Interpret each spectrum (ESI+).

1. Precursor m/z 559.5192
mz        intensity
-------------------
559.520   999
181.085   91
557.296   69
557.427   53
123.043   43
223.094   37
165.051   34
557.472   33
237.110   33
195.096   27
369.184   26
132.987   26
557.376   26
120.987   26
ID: Ion formula probably C34H68N2NaO2+. Another ion of the same compound would help confirm this. It comes off at 12.4 min.

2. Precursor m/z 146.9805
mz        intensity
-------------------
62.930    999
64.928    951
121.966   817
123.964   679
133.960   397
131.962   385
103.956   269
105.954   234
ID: Reads as inorganic or metal-containing ion. Estimated probability 0.80. It comes off at 13.1 min.

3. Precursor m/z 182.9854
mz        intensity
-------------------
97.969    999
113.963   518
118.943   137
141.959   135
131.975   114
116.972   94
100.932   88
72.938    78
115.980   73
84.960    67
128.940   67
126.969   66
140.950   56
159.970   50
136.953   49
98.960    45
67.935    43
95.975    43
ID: Reads as inorganic or metal-containing ion. Estimated probability 0.80. It comes off at 13.5 min.

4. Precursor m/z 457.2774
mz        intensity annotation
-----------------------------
457.279   999       C22H42NaO8+ precursor
123.043   72        C5H8NaO2+
197.078   69        C8H14NaO4+
455.218   59
163.073   48        C8H12NaO2+
164.080   45
221.116   40        C11H18NaO3+
193.082   35
209.075   35
237.110   31        C11H18NaO4+
454.257   29
253.106   29        C11H18NaO5+
265.141   29        C13H22NaO4+
ID: Ion formula probably C22H42NaO8+. A better scan would help confirm this. Estimated probability 0.80. It comes off at 12.8 min.
Possible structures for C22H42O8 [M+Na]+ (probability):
- CCCCCCCCCCCC(=O)OCC(O)C1OCC(OCCO)C1OCCO, p=12%
- not listed, p=88%

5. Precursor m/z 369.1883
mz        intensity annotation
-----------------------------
237.110   999       C11H18NaO4+
123.042   952       C5H8NaO2+
369.188   918       C17H30NaO7+ precursor
367.178   667
183.063   663       C7H12NaO4+
162.996   599
181.084   595       C8H14NaO3+
209.075   544
163.072   480       C8H12NaO2+
221.115   472       C11H18NaO3+
179.066   467
223.090   404
311.147   378       C14H24NaO6+ loss of C3H6O
ID: Ion formula probably C17H30NaO7+. This spectrum alone may not be enough to confirm it. Estimated probability 0.52. It comes off at 12.5 min.

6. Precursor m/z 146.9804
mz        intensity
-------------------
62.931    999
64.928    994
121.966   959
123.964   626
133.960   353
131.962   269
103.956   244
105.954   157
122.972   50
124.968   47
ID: Reads as inorganic or metal-containing ion. Estimated probability 0.80. It comes off at 12.9 min.

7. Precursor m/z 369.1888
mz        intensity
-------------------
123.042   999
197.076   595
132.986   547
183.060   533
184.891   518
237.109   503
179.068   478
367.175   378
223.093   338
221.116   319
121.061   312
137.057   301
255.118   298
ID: Ion formula probably C17H30NaO7+. Another ion of the same compound would help confirm this. It comes off at 13.0 min.

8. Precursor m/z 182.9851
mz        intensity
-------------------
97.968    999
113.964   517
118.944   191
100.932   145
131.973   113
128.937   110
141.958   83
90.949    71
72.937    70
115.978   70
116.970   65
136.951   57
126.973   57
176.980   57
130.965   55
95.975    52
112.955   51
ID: Reads as inorganic or metal-containing ion. Estimated probability 0.80. It comes off at 14.0 min.

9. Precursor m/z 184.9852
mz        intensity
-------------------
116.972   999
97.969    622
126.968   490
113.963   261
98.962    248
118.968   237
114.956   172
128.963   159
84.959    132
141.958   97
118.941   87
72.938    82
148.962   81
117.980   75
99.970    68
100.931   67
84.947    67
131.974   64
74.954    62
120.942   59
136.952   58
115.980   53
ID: Reads as inorganic or metal-containing ion. Estimated probability 0.80. It comes off at 13.3 min.

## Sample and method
Source given for the study: food metagenome
Acquired on: maXis
Preparation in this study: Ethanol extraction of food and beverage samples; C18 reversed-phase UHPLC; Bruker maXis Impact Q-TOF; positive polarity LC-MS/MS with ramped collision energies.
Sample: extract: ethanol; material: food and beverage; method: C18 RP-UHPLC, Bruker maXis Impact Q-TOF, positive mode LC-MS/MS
Dataset: Global Foodomics dataset 3500
